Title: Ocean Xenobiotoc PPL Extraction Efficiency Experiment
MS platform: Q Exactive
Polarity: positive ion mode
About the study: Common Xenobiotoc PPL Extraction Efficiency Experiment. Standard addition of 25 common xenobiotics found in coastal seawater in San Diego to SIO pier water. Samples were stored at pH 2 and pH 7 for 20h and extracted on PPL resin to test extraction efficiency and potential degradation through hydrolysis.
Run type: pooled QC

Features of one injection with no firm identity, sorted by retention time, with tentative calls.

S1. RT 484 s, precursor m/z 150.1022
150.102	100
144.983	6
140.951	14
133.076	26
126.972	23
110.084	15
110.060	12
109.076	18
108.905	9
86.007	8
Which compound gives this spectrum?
Composition C8H12N3+; not identified further.

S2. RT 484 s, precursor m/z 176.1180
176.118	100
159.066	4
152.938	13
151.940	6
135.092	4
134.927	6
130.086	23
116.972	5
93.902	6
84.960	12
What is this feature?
Tentative composition C10H14N3+. This spectrum alone may not be enough to confirm it.

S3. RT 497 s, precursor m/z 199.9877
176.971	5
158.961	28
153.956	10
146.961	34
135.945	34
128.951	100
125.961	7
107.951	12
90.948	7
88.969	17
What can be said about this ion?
Reads as inorganic or metal-containing ion.
